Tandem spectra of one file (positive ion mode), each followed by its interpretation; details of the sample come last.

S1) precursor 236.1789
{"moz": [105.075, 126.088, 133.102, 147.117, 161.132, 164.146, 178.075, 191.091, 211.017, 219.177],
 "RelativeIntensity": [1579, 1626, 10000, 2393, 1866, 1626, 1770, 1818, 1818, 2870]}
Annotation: Not annotated. RT 333 s.

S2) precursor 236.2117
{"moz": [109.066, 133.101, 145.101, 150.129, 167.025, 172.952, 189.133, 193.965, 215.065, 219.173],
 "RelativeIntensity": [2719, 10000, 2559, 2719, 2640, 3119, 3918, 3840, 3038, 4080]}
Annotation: Low-mass fragments fit 133.101 C10H13+. RT 354 s.

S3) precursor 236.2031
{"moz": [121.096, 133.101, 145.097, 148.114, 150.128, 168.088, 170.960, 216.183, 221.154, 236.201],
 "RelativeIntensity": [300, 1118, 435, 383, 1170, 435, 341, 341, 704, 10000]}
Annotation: Unassigned. RT 376 s.

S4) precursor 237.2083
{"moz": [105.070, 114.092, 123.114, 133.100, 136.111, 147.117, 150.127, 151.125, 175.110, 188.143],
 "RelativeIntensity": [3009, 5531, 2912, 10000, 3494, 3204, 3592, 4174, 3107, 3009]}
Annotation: Low-mass fragments fit 150.127 C10H16N+. RT 401 s.

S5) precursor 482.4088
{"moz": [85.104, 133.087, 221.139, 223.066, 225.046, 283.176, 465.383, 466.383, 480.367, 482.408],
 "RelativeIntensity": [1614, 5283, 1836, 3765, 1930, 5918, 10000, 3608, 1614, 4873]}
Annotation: Precursor loses NH3 to 465.383. Low-mass fragments fit 133.087 C6H13O3+. Possible markers: 133.087 (polyethylene glycol unit). RT 409 s.

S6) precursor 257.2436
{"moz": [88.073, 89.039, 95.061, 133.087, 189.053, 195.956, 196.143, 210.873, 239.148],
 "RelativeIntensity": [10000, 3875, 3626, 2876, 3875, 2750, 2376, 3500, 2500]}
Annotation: Not annotated. RT 422 s.

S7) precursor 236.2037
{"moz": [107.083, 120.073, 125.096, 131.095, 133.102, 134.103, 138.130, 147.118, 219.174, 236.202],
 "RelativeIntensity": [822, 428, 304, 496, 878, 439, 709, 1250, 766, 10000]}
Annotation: Unknown. RT 426 s.

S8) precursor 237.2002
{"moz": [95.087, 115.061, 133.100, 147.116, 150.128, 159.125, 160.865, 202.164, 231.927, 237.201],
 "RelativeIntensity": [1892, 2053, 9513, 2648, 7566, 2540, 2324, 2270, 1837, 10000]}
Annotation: Unassigned. RT 507 s.

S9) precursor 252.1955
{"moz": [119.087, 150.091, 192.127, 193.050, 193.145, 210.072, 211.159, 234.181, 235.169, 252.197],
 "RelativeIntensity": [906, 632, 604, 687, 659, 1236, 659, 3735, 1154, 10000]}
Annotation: Best ion formula, uncertain: C15H26NO2+. RT 528 s.

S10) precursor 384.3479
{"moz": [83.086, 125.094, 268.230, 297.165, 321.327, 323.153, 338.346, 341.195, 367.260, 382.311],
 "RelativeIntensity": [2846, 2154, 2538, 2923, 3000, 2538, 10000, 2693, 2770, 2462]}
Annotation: The ion is C23H46NO3+. RT 533 s.

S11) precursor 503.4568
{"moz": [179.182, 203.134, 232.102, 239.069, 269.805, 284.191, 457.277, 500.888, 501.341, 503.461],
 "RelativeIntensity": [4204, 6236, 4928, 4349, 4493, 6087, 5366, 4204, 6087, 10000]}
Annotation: The ion is C30H60N2NaO2+. This ion alone may not settle the call. RT 548 s.

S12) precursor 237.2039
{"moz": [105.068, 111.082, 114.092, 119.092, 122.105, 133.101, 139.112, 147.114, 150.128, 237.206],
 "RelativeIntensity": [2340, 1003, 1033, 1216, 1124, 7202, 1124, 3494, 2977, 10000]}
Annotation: Unknown. RT 603 s.

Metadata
Species named by the depositors: Homo sapiens
Instrument: maXis
Study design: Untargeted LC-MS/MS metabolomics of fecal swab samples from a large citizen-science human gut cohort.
Dataset: AmericanGut3K dataset
